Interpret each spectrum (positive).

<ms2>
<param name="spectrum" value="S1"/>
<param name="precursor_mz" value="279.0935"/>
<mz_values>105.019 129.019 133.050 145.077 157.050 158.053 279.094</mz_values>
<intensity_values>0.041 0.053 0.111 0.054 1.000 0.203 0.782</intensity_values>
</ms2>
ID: Tentative composition C18H16OP+. RT 8.1 min.

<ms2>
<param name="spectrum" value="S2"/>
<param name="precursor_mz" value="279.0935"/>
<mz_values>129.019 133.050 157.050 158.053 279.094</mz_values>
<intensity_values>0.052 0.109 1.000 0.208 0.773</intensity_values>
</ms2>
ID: Tentative composition C18H16OP+. Much of the strong signal is not assigned to this ion. RT 8.4 min.

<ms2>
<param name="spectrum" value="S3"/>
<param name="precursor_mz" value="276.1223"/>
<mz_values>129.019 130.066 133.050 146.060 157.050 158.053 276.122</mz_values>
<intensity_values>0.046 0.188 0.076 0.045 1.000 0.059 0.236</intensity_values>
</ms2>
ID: Tentative composition C13H19NNaO4+. (p = 0.63). RT 8.8 min.
Annotated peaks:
- 276.122 C13H19NNaO4+ (precursor)
- 146.060 C9H8NO+
- 130.066 C9H8N+

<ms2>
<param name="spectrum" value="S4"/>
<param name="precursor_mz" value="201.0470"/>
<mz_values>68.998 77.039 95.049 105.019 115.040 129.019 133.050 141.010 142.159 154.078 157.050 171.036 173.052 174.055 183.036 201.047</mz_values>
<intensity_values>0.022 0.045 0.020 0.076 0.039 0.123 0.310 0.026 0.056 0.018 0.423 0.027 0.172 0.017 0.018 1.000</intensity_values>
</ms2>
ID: Tentative composition C12H10OP+. This scan alone may not settle the call. RT 9.0 min.

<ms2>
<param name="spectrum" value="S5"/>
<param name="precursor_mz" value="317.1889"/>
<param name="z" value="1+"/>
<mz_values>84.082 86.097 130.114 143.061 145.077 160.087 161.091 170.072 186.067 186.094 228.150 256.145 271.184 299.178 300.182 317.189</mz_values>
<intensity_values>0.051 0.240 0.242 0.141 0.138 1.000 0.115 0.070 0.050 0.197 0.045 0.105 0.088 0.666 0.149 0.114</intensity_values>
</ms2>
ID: Mass differences fit H2O to 299.178. By mass alone: 84.082 C5H10N+. No confident formula. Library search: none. RT 7.9 min.

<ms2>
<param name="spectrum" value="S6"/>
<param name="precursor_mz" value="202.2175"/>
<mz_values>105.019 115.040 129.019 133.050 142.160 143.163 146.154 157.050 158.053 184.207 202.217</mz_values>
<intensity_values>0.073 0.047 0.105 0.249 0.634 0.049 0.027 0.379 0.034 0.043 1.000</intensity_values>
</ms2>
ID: Likely formula C12H27NO ([M+H]+, ion C12H28NO+). RT 8.1 min.

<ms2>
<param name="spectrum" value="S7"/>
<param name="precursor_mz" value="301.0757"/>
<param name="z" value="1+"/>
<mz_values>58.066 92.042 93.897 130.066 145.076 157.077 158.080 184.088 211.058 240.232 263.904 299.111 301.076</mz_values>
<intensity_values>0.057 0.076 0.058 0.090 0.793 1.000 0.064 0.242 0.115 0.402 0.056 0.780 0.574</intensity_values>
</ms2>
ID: Tentative composition C18H15NaOP+. Another ion of the same compound would help confirm this. RT 9.2 min.

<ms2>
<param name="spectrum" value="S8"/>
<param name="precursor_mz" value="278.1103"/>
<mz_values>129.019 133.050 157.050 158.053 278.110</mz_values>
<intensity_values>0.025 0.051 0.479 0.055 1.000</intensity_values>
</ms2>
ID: No confident formula. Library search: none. RT 8.1 min.

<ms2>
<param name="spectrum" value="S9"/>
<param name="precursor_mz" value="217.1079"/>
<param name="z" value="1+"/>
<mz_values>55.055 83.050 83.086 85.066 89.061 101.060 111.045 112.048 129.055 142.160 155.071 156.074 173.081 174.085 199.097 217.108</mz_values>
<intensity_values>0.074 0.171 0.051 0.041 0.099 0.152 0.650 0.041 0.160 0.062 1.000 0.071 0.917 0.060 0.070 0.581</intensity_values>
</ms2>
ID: Tentatively Lactone G (AA-DEG), O=C1CCCCC(=O)OCCOCCO1 (C10H16O5, [M+H]+). (p = 0.62). RT 7.5 min.
Chance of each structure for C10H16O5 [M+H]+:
- 62% Lactone G (AA-DEG), O=C1CCCCC(=O)OCCOCCO1
- 38% other
Annotated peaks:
- 217.108 C10H17O5+ (precursor)
- 199.097 C10H15O4+
- 173.081 C8H13O4+
- 155.071 C8H11O3+
- 129.055 C6H9O3+
- 111.045 C6H7O2+
- 101.060 C5H9O2+
- 89.061 C4H9O2+
- 85.066 C5H9O+
- 83.086 C6H11+
- 83.050 C5H7O+
- 55.055 C4H7+

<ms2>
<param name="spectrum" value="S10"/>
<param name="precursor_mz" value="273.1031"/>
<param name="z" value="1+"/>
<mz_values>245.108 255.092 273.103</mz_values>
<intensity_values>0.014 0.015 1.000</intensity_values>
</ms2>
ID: Likely formula C18H12N2O ([M+H]+, ion C18H13N2O+). (p = 0.87). RT 8.6 min.
Chance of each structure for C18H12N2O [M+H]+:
- 24% 5,7-dihydroindolo[2,3-b]carbazol-6-ol, Oc1c2[nH]c3ccccc3c2cc2c1[nH]c1ccccc12
- 22% 11,12-dihydroindolo[2,3-a]carbazol-5-ol, Oc1cc2c3ccccc3[nH]c2c2[nH]c3ccccc3c12
- 14% O=C1C2=C3Nc4ccccc4C3C=CN2c2ccccc21
- 5% 3-(quinolin-8-ylmethylidene)-1H-indol-2-one, O=C1Nc2ccccc2C1=Cc1cccc2cccnc12
- 35% other
Annotated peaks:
- 273.103 C18H13N2O+ (precursor)
- 255.092 C18H11N2+
- 245.108 C17H13N2+

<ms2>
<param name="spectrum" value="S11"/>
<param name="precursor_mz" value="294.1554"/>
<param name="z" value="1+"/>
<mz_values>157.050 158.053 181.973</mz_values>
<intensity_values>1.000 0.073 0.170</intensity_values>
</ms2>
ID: Tentatively Triethyl citrate, CCOC(=O)CC(O)(CC(=O)OCC)C(=O)OCC (C12H20O7, [M+NH4]+). Class: Carboxylic acids and derivatives. (p = 0.67). RT 7.9 min.
Chance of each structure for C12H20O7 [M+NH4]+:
- 67% Triethyl citrate, CCOC(=O)CC(O)(CC(=O)OCC)C(=O)OCC
- 33% other

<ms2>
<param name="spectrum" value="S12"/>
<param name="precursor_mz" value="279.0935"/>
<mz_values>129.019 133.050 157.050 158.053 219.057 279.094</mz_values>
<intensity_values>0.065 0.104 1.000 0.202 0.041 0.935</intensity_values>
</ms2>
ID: Tentative composition C18H16OP+. Much of the strong signal is not assigned to this ion. RT 8.8 min.

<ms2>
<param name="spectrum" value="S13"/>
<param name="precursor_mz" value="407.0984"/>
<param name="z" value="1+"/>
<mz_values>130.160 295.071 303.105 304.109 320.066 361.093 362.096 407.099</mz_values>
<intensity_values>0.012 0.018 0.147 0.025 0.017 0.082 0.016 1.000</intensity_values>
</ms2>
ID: Mass differences fit CH2O2 to 361.093. By mass alone: 130.160 C8H20N+. No confident formula. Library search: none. RT 8.0 min.

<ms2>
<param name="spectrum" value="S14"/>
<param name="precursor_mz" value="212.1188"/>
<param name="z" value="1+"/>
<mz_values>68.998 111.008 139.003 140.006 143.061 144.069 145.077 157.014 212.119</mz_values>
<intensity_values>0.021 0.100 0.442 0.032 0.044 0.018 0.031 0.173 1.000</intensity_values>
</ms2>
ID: By mass alone: 145.077 C9H9N2+, 143.061 C9H7N2+. No confident formula. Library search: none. RT 8.2 min.

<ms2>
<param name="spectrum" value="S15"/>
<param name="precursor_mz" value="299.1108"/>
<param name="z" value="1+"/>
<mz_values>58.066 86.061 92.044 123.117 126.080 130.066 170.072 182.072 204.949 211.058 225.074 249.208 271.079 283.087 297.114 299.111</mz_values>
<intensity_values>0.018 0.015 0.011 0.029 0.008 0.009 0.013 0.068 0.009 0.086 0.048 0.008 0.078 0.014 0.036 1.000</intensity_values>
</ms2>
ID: [M+Na]+ of C12H20O7, probably Triethyl citrate, CCOC(=O)CC(O)(CC(=O)OCC)C(=O)OCC. Class: Carboxylic acids and derivatives. (p = 0.79). RT 8.6 min.
Chance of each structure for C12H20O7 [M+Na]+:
- 79% Triethyl citrate, CCOC(=O)CC(O)(CC(=O)OCC)C(=O)OCC
- 21% other
Annotated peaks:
- 299.111 C12H20NaO7+ (precursor)
- 271.079 C10H16NaO7+
- 225.074 C9H14NaO5+
- 211.058 C8H12NaO5+
- 123.117 C9H15+

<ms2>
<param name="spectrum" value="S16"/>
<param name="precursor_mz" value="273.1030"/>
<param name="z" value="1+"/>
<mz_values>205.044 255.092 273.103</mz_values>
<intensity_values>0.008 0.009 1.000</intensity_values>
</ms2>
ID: Likely formula C18H12N2O ([M+H]+, ion C18H13N2O+). This scan alone may not settle the call. (p = 0.91). RT 9.1 min.
Chance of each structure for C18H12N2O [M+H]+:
- 12% C#Cc1ccccc1NC(=O)c1ccc2ccccc2n1 (in silico)
- 88% other
Annotated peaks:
- 273.103 C18H13N2O+ (precursor)
- 255.092 C18H11N2+

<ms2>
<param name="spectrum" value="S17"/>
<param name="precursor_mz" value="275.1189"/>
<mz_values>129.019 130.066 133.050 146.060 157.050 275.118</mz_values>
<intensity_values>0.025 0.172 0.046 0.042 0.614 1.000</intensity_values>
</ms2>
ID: By mass alone: 130.066 C9H8N+. No confident formula. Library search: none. RT 8.8 min.

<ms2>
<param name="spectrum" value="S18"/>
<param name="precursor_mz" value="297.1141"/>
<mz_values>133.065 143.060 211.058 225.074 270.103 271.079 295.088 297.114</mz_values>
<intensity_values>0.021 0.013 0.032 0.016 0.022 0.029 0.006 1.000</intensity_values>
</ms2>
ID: Mass differences fit HCN to 270.103. By mass alone: 143.060 C9H7N2+. No confident formula. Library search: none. RT 8.9 min.

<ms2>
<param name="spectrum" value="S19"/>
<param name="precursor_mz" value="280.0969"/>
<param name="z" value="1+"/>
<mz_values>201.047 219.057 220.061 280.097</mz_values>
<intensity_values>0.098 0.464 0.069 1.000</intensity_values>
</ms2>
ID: Tentative composition C18H16OP+. The selected precursor is its M+1 isotope peak. RT 9.0 min.

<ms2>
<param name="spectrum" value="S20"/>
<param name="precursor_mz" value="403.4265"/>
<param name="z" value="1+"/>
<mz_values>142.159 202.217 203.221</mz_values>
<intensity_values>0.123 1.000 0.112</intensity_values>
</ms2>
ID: Tentative composition C24H55N2O2+. Another ion of the same compound would help confirm this. (p = 0.60). RT 8.1 min.
Annotated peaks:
- 202.217 C12H28NO+
- 142.159 C9H20N+

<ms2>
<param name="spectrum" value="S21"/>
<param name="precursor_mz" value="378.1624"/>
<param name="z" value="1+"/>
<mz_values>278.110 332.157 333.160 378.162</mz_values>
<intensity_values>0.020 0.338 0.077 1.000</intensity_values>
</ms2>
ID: Tentative composition C22H21FN3O2+. (p = 0.60). RT 8.0 min.
Annotated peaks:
- 378.162 C22H21FN3O2+ (precursor)
- 332.157 C21H19FN3+
- 278.110 C17H13FN3+

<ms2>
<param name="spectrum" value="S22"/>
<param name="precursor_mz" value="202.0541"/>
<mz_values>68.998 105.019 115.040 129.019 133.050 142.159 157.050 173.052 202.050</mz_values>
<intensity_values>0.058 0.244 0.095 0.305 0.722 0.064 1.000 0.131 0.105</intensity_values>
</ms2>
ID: By mass alone: 115.040 C5H7O3+. No confident formula. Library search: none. RT 9.0 min.

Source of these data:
Species: Homo sapiens
MS platform: Q Exactive
Study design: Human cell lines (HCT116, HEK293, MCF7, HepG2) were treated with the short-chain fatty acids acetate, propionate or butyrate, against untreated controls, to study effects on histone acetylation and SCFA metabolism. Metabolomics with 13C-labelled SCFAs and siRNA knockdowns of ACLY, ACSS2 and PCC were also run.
This injection: treatment: Acetate; time: 4 h; material: cultured cells
Study: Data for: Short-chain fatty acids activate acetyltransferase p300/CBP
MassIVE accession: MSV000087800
